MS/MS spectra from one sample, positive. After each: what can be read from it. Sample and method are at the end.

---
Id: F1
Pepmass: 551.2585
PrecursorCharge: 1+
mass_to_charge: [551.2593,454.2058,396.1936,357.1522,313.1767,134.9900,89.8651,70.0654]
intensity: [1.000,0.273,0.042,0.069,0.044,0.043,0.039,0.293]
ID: Tentative composition C26H36N6NaO6+. Retention 2.7 min.
Peak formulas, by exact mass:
  70.0654 = C4H8N+
  134.9900 = CH4NaO6+
  454.2058 = C21H29N5NaO5+ (loss of C5H7NO)
  551.2593 = precursor

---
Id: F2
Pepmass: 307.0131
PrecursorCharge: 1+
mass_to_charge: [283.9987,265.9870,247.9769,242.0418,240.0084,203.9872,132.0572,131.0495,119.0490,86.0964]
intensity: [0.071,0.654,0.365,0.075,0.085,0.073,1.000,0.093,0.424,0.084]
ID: Low-mass fragments fit 86.0964 C5H12N+. Retention 2.7 min.

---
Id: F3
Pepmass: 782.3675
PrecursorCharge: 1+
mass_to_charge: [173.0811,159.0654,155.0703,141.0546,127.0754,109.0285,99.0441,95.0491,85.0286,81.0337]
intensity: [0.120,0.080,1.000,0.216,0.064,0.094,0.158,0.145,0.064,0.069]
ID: Low-mass fragments fit 159.0654 C7H11O4+, 155.0703 C8H11O3+, 141.0546 C7H9O3+, 127.0754 C7H11O2+, 109.0285 C6H5O2+, 99.0441 C5H7O2+, 95.0491 C6H7O+, 85.0286 C4H5O2+, 81.0337 C5H5O+. Retention 2.7 min.

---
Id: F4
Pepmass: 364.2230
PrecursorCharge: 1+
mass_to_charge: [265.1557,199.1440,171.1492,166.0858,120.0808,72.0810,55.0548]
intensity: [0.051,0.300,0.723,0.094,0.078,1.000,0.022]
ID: [M+H]+ of C19H29N3O4; probably Val-Val-Phe, CC(C)C(N)C(=O)NC(C(=O)NC(Cc1ccccc1)C(=O)O)C(C)C or a near isomer. Likely class: Polypeptides. Retention 2.8 min.
Structure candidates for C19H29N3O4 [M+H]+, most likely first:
  Val-Val-Phe, CC(C)C(N)C(=O)NC(C(=O)NC(Cc1ccccc1)C(=O)O)C(C)C 0.76
  none of these 0.24
Peak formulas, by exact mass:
  72.0810 = C4H10N+
  120.0808 = C8H10N+
  166.0858 = C9H12NO2+ (loss of C10H18N2O2)
  171.1492 = C9H19N2O+ (loss of C10H11NO3)
  199.1440 = C10H19N2O2+ (loss of C9H11NO2)
  265.1557 = C14H21N2O3+ (loss of C5H9NO)

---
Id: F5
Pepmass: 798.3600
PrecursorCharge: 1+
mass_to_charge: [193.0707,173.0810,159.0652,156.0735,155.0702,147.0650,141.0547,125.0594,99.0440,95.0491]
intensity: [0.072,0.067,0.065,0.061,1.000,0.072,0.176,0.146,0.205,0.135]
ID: Low-mass fragments fit 173.0810 C8H13O4+, 155.0702 C8H11O3+, 141.0547 C7H9O3+, 99.0440 C5H7O2+, 95.0491 C6H7O+. Retention 2.8 min.

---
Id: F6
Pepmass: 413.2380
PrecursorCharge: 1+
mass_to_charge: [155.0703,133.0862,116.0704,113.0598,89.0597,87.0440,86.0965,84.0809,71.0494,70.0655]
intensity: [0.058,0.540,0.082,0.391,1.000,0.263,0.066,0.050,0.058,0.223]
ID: Low-mass fragments fit 155.0703 C8H11O3+, 133.0862 C6H13O3+, 116.0704 C5H10NO2+, 113.0598 C6H9O2+, 89.0597 C4H9O2+, 87.0440 C4H7O2+, 86.0965 C5H12N+, 84.0809 C5H10N+, 71.0494 C4H7O+, 70.0655 C4H8N+. Commonly read as 133.0862 (polyethylene glycol unit), 89.0597 (polyethylene glycol unit), 70.0655 (proline immonium), though other structures fit. Formula candidates: C19H33N4O6+ (score 0.09, explains 87%). Retention 2.8 min.

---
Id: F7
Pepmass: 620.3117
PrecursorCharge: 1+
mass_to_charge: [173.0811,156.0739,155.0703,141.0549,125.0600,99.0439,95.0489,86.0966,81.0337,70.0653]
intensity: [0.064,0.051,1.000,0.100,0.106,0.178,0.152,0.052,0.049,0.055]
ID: Likely formula C25H46O16 ([M+NH4]+, ion C25H50NO16+). Likely class: Organooxygen compounds. Retention 2.8 min.
Structure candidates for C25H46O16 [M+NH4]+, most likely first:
  COCC1OC(OC2C(COC)OC(OC)C(OC)C2OC)C(OC)C(OC)C1OC1OC(CO)C(O)C(O)C1O 0.04
  COCC1OC(CO)C(OCC2OC(CO)C(COCC3OC(CO)C(COC)C(O)C3O)C(O)C2O)C(O)C1O 0.04
  COCC1OC(O)C(OC)C(OC)C1OC1OC(COC)C(OC2OC(CO)C(O)C(OC)C2O)C(OC)C1OC (in silico) 0.03
  none of these 0.89
Peak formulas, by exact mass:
  81.0337 = C5H5O+
  95.0489 = C6H7O+
  99.0439 = C5H7O2+
  125.0600 = C7H9O2+
  141.0549 = C7H9O3+
  155.0703 = C8H11O3+
  173.0811 = C8H13O4+

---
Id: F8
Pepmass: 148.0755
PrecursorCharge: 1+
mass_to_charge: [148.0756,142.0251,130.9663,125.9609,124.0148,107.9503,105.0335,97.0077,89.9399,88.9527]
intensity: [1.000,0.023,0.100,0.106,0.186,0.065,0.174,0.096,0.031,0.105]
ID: Ion formula C9H10NO+; adduct and structure open. Retention 2.8 min.

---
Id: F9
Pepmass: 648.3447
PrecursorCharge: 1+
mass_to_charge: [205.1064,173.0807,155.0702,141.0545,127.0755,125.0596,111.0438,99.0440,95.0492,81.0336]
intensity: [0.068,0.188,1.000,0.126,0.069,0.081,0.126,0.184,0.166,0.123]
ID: [M+NH4]+ of C27H50O16; a weak lead is COCC1OC(OCC2OC(O)C(OC)C(OC)C2OC)C(O)C(OC)C1OC1OC(COC)C(OC)C(OC)C1OC or something close to it. Likely class: Organooxygen compounds. Retention 2.9 min.
Structure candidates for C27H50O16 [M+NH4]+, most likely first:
  COCC1OC(OC2C(COC)OC(OC3C(COC)OC(O)C(OC)C3OC)C(OC)C2OC)C(OC)C(OC)C1O 0.30
  COCC1OC(OCC2OC(O)C(OC)C(OC)C2OC)C(O)C(OC)C1OC1OC(COC)C(OC)C(OC)C1OC 0.07
  none of these 0.63
Peak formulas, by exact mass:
  81.0336 = C5H5O+
  95.0492 = C6H7O+
  99.0440 = C5H7O2+
  111.0438 = C6H7O2+
  125.0596 = C7H9O2+
  127.0755 = C7H11O2+
  141.0545 = C7H9O3+
  155.0702 = C8H11O3+
  173.0807 = C8H13O4+
  205.1064 = C9H17O5+

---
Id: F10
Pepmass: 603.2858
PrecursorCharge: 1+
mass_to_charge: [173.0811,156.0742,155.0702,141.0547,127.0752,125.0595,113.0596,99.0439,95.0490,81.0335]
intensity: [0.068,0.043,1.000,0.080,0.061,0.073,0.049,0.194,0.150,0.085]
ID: Tentative composition C25H47O16+. Retention 2.9 min.
Structure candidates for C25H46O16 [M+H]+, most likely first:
  CCOC1OC(CO)C(COCC2OC(CO)C(COCC3OC(COC)C(O)C(O)C3O)C(O)C2O)C(O)C1O 0.28
  COCC1OC(CO)C(OCC2OC(CO)C(COCC3OC(CO)C(COC)C(O)C3O)C(O)C2O)C(O)C1O 0.06
  COCC1OC(OC2C(COC)OC(OC)C(OC)C2OC)C(OC)C(OC)C1OC1OC(CO)C(O)C(O)C1O 0.03
  none of these 0.63
Peak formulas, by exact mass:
  81.0335 = C5H5O+
  95.0490 = C6H7O+
  99.0439 = C5H7O2+
  113.0596 = C6H9O2+
  125.0595 = C7H9O2+
  127.0752 = C7H11O2+
  141.0547 = C7H9O3+
  155.0702 = C8H11O3+
  173.0811 = C8H13O4+

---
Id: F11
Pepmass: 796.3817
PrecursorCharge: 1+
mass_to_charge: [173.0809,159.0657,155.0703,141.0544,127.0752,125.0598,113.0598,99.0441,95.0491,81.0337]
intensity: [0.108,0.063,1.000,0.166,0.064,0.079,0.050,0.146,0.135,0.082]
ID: Likely formula C32H58O21 ([M+NH4]+, ion C32H62NO21+). Retention 2.9 min.
Peak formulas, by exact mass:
  81.0337 = C5H5O+
  95.0491 = C6H7O+
  99.0441 = C5H7O2+
  113.0598 = C6H9O2+
  125.0598 = C7H9O2+
  127.0752 = C7H11O2+
  141.0544 = C7H9O3+
  155.0703 = C8H11O3+
  159.0657 = C7H11O4+
  173.0809 = C8H13O4+

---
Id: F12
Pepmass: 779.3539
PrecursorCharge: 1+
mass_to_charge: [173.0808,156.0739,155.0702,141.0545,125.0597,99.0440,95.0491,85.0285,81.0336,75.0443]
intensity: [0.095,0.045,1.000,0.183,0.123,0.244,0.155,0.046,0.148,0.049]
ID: Tentative composition C32H59O21+. This ion alone may not settle the call. Retention 3.0 min.
Peak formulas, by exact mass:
  75.0443 = C3H7O2+
  81.0336 = C5H5O+
  85.0285 = C4H5O2+
  95.0491 = C6H7O+
  99.0440 = C5H7O2+
  125.0597 = C7H9O2+
  141.0545 = C7H9O3+
  155.0702 = C8H11O3+
  173.0808 = C8H13O4+

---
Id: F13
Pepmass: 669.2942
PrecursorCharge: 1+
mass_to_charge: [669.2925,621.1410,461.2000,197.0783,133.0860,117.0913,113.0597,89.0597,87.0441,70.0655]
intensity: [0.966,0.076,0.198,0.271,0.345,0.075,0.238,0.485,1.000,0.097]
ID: Likely formula C27H50O17 ([M+Na]+, ion C27H50NaO17+). This ion alone may not settle the call. Retention 3.0 min.
Peak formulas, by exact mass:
  87.0441 = C4H7O2+
  89.0597 = C4H9O2+
  113.0597 = C6H9O2+
  117.0913 = C6H13O2+
  133.0860 = C6H13O3+
  197.0783 = C8H14NaO4+
  461.2000 = C19H34NaO11+
  669.2925 = precursor

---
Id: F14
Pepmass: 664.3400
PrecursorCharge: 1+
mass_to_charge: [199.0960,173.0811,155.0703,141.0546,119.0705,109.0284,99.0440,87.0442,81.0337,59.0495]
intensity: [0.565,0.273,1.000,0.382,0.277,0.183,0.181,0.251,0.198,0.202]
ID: Likely formula C27H50O17 ([M+NH4]+, ion C27H54NO17+). Retention 3.0 min.
Peak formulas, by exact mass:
  59.0495 = C3H7O+
  81.0337 = C5H5O+
  87.0442 = C4H7O2+
  99.0440 = C5H7O2+
  109.0284 = C6H5O2+
  119.0705 = C5H11O3+
  141.0546 = C7H9O3+
  155.0703 = C8H11O3+
  173.0811 = C8H13O4+
  199.0960 = C10H15O4+

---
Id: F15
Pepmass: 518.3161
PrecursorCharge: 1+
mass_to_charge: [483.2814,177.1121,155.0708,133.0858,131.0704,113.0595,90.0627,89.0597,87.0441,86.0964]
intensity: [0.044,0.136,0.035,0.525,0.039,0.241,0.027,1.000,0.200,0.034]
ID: Likely formula C22H44O12 ([M+NH4]+, ion C22H48NO12+). Retention 3.0 min.
Structure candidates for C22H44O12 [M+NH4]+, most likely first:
  COC(=O)CCOCCOCCOCCOCCOCCOCCOCCOCCOCCO 0.17
  O=CCOCCOCCOCCOCCOCCOCCOCCOCCOCCOCCO (in silico) 0.04
  none of these 0.79
Peak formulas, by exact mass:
  87.0441 = C4H7O2+
  89.0597 = C4H9O2+
  113.0595 = C6H9O2+
  133.0858 = C6H13O3+
  177.1121 = C8H17O4+
  483.2814 = C22H43O11+ (loss of H2O + NH3)

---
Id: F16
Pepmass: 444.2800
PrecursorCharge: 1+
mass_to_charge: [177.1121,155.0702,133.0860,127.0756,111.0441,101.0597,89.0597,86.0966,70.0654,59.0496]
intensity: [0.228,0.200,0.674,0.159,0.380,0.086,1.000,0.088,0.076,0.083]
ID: Likely formula C19H38O10 ([M+NH4]+, ion C19H42NO10+). A better scan would help confirm this. Retention 3.0 min.
Peak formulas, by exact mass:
  59.0496 = C3H7O+
  89.0597 = C4H9O2+
  101.0597 = C5H9O2+
  111.0441 = C6H7O2+
  127.0756 = C7H11O2+
  133.0860 = C6H13O3+
  155.0702 = C8H11O3+
  177.1121 = C8H17O4+

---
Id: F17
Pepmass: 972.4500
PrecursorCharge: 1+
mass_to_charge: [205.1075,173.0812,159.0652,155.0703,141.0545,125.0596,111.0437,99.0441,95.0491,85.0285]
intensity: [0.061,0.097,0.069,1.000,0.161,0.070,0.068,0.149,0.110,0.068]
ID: Low-mass fragments fit 155.0703 C8H11O3+, 141.0545 C7H9O3+, 125.0596 C7H9O2+, 99.0441 C5H7O2+, 95.0491 C6H7O+, 85.0285 C4H5O2+. Retention 3.1 min.

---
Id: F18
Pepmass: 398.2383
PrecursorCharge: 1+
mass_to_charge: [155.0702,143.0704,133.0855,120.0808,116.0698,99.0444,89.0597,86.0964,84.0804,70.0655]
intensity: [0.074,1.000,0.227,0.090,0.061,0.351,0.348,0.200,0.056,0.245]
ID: Tentative composition C17H36NO9+. Likely class: Carboxylic acids and derivatives. Retention 3.1 min.
Structure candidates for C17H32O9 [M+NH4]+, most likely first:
  C=CC(=O)OCCOCCOCCOCCOCCOCCOCCO 0.30
  none of these 0.70
Peak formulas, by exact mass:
  70.0655 = C4H8N+
  84.0804 = C5H10N+
  86.0964 = C5H12N+
  89.0597 = C4H9O2+
  99.0444 = C5H7O2+
  116.0698 = C5H10NO2+
  120.0808 = C8H10N+
  133.0855 = C6H13O3+
  143.0704 = C7H11O3+
  155.0702 = C8H11O3+

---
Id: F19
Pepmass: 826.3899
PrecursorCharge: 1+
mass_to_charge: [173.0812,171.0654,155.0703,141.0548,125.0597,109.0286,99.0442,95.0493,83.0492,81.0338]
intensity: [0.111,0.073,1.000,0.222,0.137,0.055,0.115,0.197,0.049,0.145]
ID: Low-mass fragments fit 155.0703 C8H11O3+, 141.0548 C7H9O3+, 125.0597 C7H9O2+, 109.0286 C6H5O2+, 99.0442 C5H7O2+, 95.0493 C6H7O+, 81.0338 C5H5O+. Retention 3.1 min.

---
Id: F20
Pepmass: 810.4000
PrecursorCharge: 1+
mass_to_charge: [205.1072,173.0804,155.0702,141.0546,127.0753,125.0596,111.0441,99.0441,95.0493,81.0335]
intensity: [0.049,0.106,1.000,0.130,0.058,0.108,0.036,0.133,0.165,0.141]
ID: Tentative composition C33H64NO21+. Retention 3.2 min.
Peak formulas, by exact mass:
  81.0335 = C5H5O+
  95.0493 = C6H7O+
  99.0441 = C5H7O2+
  125.0596 = C7H9O2+
  127.0753 = C7H11O2+
  141.0546 = C7H9O3+
  155.0702 = C8H11O3+
  173.0804 = C8H13O4+
  205.1072 = C9H17O5+

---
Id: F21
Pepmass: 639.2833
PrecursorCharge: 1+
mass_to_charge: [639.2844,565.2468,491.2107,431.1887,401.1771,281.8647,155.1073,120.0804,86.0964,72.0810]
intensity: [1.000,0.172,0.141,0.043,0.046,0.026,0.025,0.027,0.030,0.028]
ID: Low-mass fragments fit 155.1073 C9H15O2+, 120.0804 C8H10N+, 86.0964 C5H12N+, 72.0810 C4H10N+. Commonly read as 120.0804 (phenylalanine immonium), 86.0964 (leucine or isoleucine immonium), though other structures fit. Retention 3.2 min.

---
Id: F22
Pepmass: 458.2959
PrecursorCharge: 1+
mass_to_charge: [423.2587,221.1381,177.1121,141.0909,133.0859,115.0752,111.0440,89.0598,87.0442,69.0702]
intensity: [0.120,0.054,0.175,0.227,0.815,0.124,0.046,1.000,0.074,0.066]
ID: Likely formula C20H40O10 ([M+NH4]+, ion C20H44NO10+). A better scan would help confirm this. Retention 3.3 min.
Structure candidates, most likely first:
  1,4,7,10,13,16,19,22,25,28-decaoxacyclotriacontane, C1COCCOCCOCCOCCOCCOCCOCCOCCOCCO1 as [M+NH4]+ 0.13
  NCCOCCOCCOCCOCCOCCOCCOCCOCCOCCO as [M+H]+ 0.10
  C=COCCOCCOCCOCCOCCOCCOCCOCCOCCO as [M+NH4]+ (in silico) 0.07
  none of these 0.70
Peak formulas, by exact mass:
  69.0702 = C5H9+
  87.0442 = C4H7O2+
  89.0598 = C4H9O2+
  111.0440 = C6H7O2+
  115.0752 = C6H11O2+
  133.0859 = C6H13O3+
  141.0909 = C8H13O2+
  177.1121 = C8H17O4+
  221.1381 = C10H21O5+
  423.2587 = C20H39O9+ (loss of H2O + NH3)

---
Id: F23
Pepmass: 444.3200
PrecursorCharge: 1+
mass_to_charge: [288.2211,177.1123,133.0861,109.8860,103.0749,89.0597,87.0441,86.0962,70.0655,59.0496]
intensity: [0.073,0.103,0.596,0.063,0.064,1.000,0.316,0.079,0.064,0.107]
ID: Low-mass fragments fit 133.0861 C6H13O3+, 89.0597 C4H9O2+, 87.0441 C4H7O2+, 86.0962 C5H12N+, 70.0655 C4H8N+, 59.0496 C3H7O+. Commonly read as 133.0861 (polyethylene glycol unit), 89.0597 (polyethylene glycol unit), though other structures fit. Retention 3.3 min.

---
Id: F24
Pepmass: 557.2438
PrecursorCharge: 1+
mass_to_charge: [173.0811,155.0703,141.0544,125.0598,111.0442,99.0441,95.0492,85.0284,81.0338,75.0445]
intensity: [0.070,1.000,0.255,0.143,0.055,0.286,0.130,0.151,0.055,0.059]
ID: Likely formula C23H40O15 ([M+H]+, ion C23H41O15+). Retention 3.3 min.
Peak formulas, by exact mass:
  75.0445 = C3H7O2+
  81.0338 = C5H5O+
  85.0284 = C4H5O2+
  95.0492 = C6H7O+
  99.0441 = C5H7O2+
  111.0442 = C6H7O2+
  125.0598 = C7H9O2+
  141.0544 = C7H9O3+
  155.0703 = C8H11O3+
  173.0811 = C8H13O4+

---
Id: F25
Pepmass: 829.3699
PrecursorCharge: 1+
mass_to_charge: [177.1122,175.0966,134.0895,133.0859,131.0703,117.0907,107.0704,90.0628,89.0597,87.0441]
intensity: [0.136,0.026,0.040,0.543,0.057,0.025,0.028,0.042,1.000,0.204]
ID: Low-mass fragments fit 133.0859 C6H13O3+, 131.0703 C6H11O3+, 89.0597 C4H9O2+, 87.0441 C4H7O2+. Commonly read as 133.0859 (polyethylene glycol unit), 89.0597 (polyethylene glycol unit), though other structures fit. Retention 3.4 min.

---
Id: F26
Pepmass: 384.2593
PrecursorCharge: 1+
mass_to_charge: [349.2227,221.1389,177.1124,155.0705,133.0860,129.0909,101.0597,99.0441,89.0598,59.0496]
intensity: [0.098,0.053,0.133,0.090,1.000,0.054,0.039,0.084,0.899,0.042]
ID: Likely formula C17H34O8 ([M+NH4]+, ion C17H38NO8+). Retention 3.4 min.
Structure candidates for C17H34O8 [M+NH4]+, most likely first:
  C=C(C)OCCOCCOCCOCCOCCOCCOCCO 0.20
  CC1(C)OCCOCCOCCOCCOCCOCCOCCO1 (in silico) 0.15
  none of these 0.65
Peak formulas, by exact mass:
  59.0496 = C3H7O+
  89.0598 = C4H9O2+
  99.0441 = C5H7O2+
  129.0909 = C7H13O2+
  133.0860 = C6H13O3+
  155.0705 = C8H11O3+
  177.1124 = C8H17O4+
  221.1389 = C10H21O5+ (loss of C7H17NO3)
  349.2227 = C17H33O7+ (loss of H2O + NH3)

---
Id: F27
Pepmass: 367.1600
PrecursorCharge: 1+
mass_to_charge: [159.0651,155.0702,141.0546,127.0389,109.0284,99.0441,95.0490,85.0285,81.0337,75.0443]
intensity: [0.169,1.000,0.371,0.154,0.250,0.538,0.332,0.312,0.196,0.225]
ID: Tentative composition C15H27O10+. Retention 3.4 min.
Peak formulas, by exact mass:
  75.0443 = C3H7O2+
  81.0337 = C5H5O+
  85.0285 = C4H5O2+
  95.0490 = C6H7O+
  99.0441 = C5H7O2+
  109.0284 = C6H5O2+
  127.0389 = C6H7O3+
  141.0546 = C7H9O3+
  155.0702 = C8H11O3+
  159.0651 = C7H11O4+

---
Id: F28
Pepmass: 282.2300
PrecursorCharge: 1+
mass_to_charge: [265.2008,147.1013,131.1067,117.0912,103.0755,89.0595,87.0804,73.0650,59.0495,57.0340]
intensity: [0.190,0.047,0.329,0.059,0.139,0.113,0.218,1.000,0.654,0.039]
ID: Low-mass fragments fit 73.0650 C4H9O+, 59.0495 C3H7O+. Retention 3.4 min.

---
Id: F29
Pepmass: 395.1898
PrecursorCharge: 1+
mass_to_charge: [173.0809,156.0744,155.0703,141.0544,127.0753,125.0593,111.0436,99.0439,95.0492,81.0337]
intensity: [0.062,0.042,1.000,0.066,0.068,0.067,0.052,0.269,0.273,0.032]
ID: Likely formula C17H30O10 ([M+H]+, ion C17H31O10+). Retention 3.4 min.
Structure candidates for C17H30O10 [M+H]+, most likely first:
  COCC1OC(OC2C3COC(O3)C(OC)C2OC)C(OC)C(OC)C1O (in silico) 0.10
  COCC1OC(OC2C3COC(O3)C(O)C2OC)C(OC)C(OC)C1OC (in silico) 0.03
  COCC1OC(OC2C=C(OC)C(O)OC2CO)C(OC)C(OC)C1OC 0.03
  COCC1OC(OC2C3COC(O3)C(OC)C2OC)C(O)C(OC)C1OC (in silico) 0.03
  none of these 0.81
Peak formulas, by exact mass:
  95.0492 = C6H7O+
  99.0439 = C5H7O2+
  111.0436 = C6H7O2+
  125.0593 = C7H9O2+
  127.0753 = C7H11O2+
  141.0544 = C7H9O3+
  155.0703 = C8H11O3+
  173.0809 = C8H13O4+

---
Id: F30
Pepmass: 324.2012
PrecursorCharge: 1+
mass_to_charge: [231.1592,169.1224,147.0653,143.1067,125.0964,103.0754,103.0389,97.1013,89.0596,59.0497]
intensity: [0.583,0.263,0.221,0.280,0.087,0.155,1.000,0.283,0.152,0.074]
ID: Tentative composition C14H30NO7+. Retention 3.5 min.
Peak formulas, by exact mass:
  59.0497 = C3H7O+
  89.0596 = C4H9O2+
  97.1013 = C7H13+
  103.0389 = C4H7O3+
  103.0754 = C5H11O2+
  125.0964 = C8H13O+ (loss of C6H17NO6)
  143.1067 = C8H15O2+ (loss of C6H15NO5)
  147.0653 = C6H11O4+ (loss of C8H19NO3)
  169.1224 = C10H17O2+ (loss of C4H13NO5)
  231.1592 = C12H23O4+ (loss of C2H7NO3)

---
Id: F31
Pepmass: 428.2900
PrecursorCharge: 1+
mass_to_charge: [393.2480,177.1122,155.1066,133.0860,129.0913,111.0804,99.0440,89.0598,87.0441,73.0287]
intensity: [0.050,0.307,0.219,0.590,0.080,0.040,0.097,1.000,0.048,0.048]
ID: Low-mass fragments fit 155.1066 C9H15O2+, 133.0860 C6H13O3+, 129.0913 C7H13O2+, 99.0440 C5H7O2+, 89.0598 C4H9O2+. Commonly read as 133.0860 (polyethylene glycol unit), 89.0598 (polyethylene glycol unit), though other structures fit. Retention 3.5 min.

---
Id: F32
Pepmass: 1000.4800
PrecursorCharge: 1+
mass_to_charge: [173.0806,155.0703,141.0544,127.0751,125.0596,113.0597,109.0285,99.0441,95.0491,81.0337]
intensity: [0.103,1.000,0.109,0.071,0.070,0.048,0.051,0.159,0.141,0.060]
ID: Low-mass fragments fit 155.0703 C8H11O3+, 141.0544 C7H9O3+, 125.0596 C7H9O2+, 109.0285 C6H5O2+, 99.0441 C5H7O2+, 95.0491 C6H7O+, 81.0337 C5H5O+. Retention 3.5 min.

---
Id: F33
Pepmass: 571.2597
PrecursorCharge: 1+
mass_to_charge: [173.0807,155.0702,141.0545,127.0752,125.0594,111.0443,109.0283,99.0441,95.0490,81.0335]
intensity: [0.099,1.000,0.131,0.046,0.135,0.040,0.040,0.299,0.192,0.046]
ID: Tentative composition C24H43O15+. Retention 3.5 min.
Peak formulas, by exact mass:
  81.0335 = C5H5O+
  95.0490 = C6H7O+
  99.0441 = C5H7O2+
  111.0443 = C6H7O2+
  125.0594 = C7H9O2+
  127.0752 = C7H11O2+
  141.0545 = C7H9O3+
  155.0702 = C8H11O3+
  173.0807 = C8H13O4+

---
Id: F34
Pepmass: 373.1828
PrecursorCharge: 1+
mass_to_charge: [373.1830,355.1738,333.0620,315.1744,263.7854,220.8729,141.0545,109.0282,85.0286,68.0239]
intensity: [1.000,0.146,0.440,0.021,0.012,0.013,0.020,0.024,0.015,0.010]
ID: Mass differences fit H2O to 355.1738. Low-mass fragments fit 109.0282 C6H5O2+. Retention 3.6 min.

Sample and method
Species: Homo sapiens
Instrument: Q Exactive
Preparation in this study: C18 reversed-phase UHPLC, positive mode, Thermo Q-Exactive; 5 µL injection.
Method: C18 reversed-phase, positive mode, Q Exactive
Time: 16:00
Dataset: SEED - - part 1 Jan 2018
